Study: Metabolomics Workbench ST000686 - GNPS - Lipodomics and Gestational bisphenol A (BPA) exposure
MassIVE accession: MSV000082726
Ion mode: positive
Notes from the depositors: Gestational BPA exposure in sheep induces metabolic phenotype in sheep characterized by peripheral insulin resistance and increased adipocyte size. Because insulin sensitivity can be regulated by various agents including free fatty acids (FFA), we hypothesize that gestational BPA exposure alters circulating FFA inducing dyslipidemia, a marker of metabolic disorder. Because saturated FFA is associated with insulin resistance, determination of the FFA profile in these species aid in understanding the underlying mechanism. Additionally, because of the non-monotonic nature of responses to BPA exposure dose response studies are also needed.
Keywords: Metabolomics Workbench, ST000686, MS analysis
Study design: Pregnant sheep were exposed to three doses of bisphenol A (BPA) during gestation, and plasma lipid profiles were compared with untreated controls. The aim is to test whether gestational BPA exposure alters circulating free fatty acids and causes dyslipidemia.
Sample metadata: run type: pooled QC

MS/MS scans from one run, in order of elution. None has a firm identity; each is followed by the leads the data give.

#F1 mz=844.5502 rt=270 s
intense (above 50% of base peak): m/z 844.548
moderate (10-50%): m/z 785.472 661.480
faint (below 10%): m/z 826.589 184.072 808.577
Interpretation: Likely the lipid PC 38:6;O (C46H80NO9P, [M+Na]+). Confidence 0.79.
Peak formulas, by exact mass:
  844.548 C46H80NNaO9P+ (precursor)
  785.472 C43H71NaO9P+ (loss of C3H9N)

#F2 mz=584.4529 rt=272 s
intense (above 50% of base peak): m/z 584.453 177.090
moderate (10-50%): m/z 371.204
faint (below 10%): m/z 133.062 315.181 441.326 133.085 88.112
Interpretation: Likely formula C33H58O7 ([M+NH4]+, ion C33H62NO7+). Confidence 0.80.
Peak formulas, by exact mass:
  584.453 C33H62NO7+ (precursor)
  371.204 C19H31O7+
  177.090 C11H13O2+
Chance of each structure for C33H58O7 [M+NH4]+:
  CCCCCCCCCCCCCCOCCOCCOCCOCCOCCOC(=O)c1ccc(CC)cc1 (in silico) 0.07
  CCCCCCCCCCCCCCOCCOCCOCCOCCOCCOC(=O)c1cc(C)cc(C)c1 (in silico) 0.03
  none of these 0.90

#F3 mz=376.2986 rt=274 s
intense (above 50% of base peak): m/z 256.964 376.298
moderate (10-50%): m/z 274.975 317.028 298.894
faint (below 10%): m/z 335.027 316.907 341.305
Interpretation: Best ion formula, uncertain: C22H43KNO+. This ion alone may not settle the call.

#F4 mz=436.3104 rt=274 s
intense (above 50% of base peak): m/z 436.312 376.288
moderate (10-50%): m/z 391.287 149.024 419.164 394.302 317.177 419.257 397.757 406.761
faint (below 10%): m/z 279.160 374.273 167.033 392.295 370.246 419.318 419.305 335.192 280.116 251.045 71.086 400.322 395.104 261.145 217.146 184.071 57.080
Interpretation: Losses from the precursor: CH3NO to 391.287, C2H4O2 to 376.288. Formula: undetermined. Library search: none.

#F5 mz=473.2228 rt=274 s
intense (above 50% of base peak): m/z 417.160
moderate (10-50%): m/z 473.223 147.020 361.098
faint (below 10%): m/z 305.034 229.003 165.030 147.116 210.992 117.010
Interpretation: Losses from the precursor: C4H8 to 417.160. Candidate ion formulas, none certain: C23H39O6P2+, score 0.22. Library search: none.

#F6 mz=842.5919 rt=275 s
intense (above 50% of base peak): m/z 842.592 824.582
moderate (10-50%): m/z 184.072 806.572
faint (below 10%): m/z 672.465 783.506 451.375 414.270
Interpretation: Losses from the precursor: H2O to 824.582, 2 H2O to 806.572. Formula: undetermined. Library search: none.

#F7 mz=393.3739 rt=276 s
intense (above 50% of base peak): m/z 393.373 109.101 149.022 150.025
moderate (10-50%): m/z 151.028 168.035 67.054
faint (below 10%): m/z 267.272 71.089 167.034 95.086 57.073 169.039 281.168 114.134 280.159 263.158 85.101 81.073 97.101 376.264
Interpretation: Composition C26H49O2+; not identified further. This ion alone may not settle the call.

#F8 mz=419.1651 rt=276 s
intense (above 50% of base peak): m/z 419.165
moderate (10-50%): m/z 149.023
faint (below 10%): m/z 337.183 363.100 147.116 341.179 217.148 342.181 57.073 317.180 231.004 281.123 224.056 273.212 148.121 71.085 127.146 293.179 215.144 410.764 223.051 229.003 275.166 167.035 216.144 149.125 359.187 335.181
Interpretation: Losses from the precursor: C4H8 to 363.100. By mass alone: 71.085 C5H11+. Formula: undetermined. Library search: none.
